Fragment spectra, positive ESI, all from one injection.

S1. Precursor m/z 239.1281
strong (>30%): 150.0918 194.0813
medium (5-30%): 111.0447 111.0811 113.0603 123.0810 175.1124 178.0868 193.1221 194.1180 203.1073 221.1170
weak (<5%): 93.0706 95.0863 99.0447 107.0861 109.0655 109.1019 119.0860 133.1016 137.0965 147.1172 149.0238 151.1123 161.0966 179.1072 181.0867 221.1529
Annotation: Composition C13H19O4+; not identified further. This scan alone may not settle the call. Some main peaks are unassigned, so the spectrum may be mixed. It comes off at 11.3 min.

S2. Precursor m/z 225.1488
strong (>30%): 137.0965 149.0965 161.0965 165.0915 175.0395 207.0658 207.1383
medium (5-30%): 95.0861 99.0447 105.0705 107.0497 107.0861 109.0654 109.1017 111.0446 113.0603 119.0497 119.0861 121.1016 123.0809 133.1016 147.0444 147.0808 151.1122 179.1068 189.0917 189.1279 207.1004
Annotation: Fragments: 161.0965 C11H13O+, 137.0965 C9H13O+. C13H21O3+; most likely C13H20O3 as [M+H]+. No structure assigned. It comes off at 11.3 min.

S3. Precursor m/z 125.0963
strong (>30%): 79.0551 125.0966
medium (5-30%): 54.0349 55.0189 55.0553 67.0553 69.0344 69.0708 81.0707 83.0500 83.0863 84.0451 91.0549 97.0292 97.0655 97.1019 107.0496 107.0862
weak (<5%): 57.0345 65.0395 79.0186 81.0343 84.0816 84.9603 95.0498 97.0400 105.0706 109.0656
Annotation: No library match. No confident formula. Precursor loses H2O to 107.0862, C2H4 to 97.0655, C2H6O to 79.0551, C4H8 to 69.0344. Small ions: 107.0862 C8H11+, 97.0655 C6H9O+, 83.0500 C5H7O+, 81.0707 C6H9+, 79.0551 C6H7+, 69.0708 C5H9+, 69.0344 C4H5O+, 55.0553 C4H7+. It comes off at 11.4 min.

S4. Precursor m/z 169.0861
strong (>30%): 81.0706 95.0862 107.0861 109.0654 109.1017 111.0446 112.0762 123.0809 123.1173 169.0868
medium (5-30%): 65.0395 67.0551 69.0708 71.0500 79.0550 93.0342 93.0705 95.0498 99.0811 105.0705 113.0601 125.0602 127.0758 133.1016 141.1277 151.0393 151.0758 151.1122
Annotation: Main product ions: 123.0809 C8H11O+, 109.0654 C7H9O+, 107.0861 C8H11+, 81.0706 C6H9+. C9H13O3+; most likely C9H12O3 as [M+H]+. No structure assigned. It comes off at 11.4 min.

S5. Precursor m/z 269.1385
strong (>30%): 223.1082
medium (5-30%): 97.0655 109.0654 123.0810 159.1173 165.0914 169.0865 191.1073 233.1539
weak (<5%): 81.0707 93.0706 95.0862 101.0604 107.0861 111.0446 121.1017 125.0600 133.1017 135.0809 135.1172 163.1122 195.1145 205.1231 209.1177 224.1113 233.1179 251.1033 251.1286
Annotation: Fragments: 169.0865 C9H13O3+, 165.0914 C10H13O2+, 123.0810 C8H11O+, 109.0654 C7H9O+. Ion formula probably C14H21O5+. Some main peaks are unassigned, so the spectrum may be mixed. It comes off at 11.4 min.

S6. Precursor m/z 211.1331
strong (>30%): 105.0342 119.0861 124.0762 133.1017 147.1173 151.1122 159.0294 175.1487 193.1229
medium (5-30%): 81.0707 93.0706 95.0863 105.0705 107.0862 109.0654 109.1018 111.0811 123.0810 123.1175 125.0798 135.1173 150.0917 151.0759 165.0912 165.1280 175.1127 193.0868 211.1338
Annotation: Peaks explained: 133.1017 C10H13+, 119.0861 C9H11+, 105.0342 C7H5O+. C12H19O3+; most likely C12H18O3 as [M+H]+. No structure assigned. It comes off at 11.4 min.

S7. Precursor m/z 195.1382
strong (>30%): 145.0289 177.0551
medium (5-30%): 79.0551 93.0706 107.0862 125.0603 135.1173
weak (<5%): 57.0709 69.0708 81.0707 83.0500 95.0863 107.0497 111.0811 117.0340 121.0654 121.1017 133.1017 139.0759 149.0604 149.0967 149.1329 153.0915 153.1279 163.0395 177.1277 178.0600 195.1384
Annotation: Fragments: 149.1329 C11H17+, 135.1173 C10H15+, 125.0603 C7H9O2+, 107.0862 C8H11+, 93.0706 C7H9+, 79.0551 C6H7+. Composition C12H19O2+; not identified further. Some main peaks are unassigned, so the spectrum may be mixed. It comes off at 11.4 min.

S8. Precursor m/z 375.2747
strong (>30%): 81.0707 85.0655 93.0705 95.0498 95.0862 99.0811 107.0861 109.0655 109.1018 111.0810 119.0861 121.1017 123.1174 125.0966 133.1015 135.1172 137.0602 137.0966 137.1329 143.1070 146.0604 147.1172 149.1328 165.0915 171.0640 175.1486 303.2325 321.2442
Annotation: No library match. No confident formula. Precursor loses 3 H2O to 321.2442. Small ions: 135.1172 C10H15+, 123.1174 C9H15+, 121.1017 C9H13+, 109.1018 C8H13+, 99.0811 C6H11O+, 95.0862 C7H11+, 85.0655 C5H9O+, 81.0707 C6H9+. It comes off at 11.4 min.

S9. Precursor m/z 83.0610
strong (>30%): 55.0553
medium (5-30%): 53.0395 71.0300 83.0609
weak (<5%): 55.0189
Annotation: C4H7N2+; most likely C4H6N2 as [M+H]+. No structure assigned. It comes off at 11.5 min.

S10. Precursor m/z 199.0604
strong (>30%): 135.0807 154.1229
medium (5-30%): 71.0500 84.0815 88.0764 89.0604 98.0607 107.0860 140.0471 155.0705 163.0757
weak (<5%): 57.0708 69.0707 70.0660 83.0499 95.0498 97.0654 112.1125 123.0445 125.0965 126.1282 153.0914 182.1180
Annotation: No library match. No confident formula. Small ions: 89.0604 C4H9O2+, 71.0500 C4H7O+. It comes off at 11.6 min.

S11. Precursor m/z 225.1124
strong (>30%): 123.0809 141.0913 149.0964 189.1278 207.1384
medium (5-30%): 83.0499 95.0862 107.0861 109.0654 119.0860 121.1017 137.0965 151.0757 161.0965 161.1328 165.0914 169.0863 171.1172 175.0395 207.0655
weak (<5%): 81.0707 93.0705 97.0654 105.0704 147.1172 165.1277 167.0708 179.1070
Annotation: Main product ions: 149.0964 C10H13O+, 141.0913 C8H13O2+. C12H17O4+; most likely C12H16O4 as [M+H]+. No structure assigned. Some main peaks are unassigned, so the spectrum may be mixed. It comes off at 11.6 min.

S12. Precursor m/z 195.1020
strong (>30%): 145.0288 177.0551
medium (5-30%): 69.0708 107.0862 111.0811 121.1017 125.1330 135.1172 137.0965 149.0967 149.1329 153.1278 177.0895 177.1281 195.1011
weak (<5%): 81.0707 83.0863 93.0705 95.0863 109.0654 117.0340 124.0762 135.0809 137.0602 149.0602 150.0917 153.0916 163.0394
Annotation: Peaks explained: 149.0967 C10H13O+, 137.0965 C9H13O+, 121.1017 C9H13+, 111.0811 C7H11O+, 107.0862 C8H11+, 69.0708 C5H9+. C11H15O3+; most likely C11H14O3 as [M+H]+. No structure assigned. Some main peaks are unassigned, so the spectrum may be mixed. It comes off at 11.6 min.

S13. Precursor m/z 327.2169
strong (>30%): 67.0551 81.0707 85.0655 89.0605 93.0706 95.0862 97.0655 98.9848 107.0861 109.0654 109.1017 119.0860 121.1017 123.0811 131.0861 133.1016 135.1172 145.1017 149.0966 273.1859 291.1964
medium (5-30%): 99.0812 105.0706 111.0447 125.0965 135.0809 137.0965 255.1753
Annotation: Main product ions: 291.1964 C18H27O3+, 273.1859 C18H25O2+. C18H31O5+; most likely C18H30O5 as [M+H]+. No structure assigned. It comes off at 11.6 min.

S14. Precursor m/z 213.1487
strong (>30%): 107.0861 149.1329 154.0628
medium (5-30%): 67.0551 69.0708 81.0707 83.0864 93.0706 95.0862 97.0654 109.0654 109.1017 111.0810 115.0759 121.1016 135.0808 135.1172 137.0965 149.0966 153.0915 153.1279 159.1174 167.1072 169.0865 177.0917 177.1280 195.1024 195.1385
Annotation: Fragments: 149.1329 C11H17+, 121.1016 C9H13+, 107.0861 C8H11+, 81.0707 C6H9+. Composition C12H21O3+; not identified further. It comes off at 11.7 min.

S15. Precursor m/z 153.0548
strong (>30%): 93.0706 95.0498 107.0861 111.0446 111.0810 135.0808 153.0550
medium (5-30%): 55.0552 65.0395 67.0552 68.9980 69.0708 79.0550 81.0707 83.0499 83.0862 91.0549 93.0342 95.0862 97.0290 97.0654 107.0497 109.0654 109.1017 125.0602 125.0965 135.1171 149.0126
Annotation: Assigned ions: 125.0602 C7H9O2+, 111.0446 C6H7O2+, 107.0497 C7H7O+, 95.0498 C6H7O+, 83.0499 C5H7O+, 69.0708 C5H9+. Composition C8H9O3+; not identified further. It comes off at 11.7 min.

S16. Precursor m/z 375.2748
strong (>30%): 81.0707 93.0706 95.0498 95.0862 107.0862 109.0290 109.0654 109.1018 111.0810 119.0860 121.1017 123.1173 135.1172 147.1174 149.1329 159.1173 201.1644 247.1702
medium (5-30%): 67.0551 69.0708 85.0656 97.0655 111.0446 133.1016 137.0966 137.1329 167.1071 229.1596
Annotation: Peaks explained: 135.1172 C10H15+, 121.1017 C9H13+, 109.1018 C8H13+, 107.0862 C8H11+, 95.0862 C7H11+, 81.0707 C6H9+. C20H39O6+; most likely C20H38O6 as [M+H]+. No structure assigned. It comes off at 11.7 min.

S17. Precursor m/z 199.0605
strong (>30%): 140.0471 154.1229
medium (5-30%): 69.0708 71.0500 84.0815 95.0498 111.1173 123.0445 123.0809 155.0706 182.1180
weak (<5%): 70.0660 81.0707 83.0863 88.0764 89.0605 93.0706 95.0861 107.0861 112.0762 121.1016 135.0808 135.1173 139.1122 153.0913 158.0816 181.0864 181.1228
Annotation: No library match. No confident formula. Precursor loses CO2 to 155.0706. Small ions: 95.0498 C6H7O+, 71.0500 C4H7O+, 69.0708 C5H9+. It comes off at 11.8 min.

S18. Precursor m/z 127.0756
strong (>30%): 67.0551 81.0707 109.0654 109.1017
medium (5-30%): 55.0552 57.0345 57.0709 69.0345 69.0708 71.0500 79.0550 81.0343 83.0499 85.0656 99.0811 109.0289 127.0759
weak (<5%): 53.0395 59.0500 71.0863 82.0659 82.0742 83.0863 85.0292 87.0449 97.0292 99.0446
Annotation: Fragments: 109.0654 C7H9O+, 81.0707 C6H9+, 67.0551 C5H7+. C7H11O2+; most likely C7H10O2 as [M+H]+. No structure assigned. It comes off at 11.9 min.

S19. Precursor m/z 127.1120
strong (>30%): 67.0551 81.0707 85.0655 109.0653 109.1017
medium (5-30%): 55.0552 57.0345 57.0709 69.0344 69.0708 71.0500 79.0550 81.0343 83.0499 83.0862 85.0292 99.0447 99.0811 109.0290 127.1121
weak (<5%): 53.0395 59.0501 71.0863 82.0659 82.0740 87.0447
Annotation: C8H15O+; most likely C8H14O as [M+H]+. No structure assigned. It comes off at 11.9 min.

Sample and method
Source: Mus musculus
MS platform: Q-Exactive
Study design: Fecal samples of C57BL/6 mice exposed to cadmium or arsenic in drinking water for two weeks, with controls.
Material: feces
Time: 2 weeks exposure
Medium: drinking water
Method: nanoLC Q-Exactive positive DDA
Strain: C57BL/6
Dataset: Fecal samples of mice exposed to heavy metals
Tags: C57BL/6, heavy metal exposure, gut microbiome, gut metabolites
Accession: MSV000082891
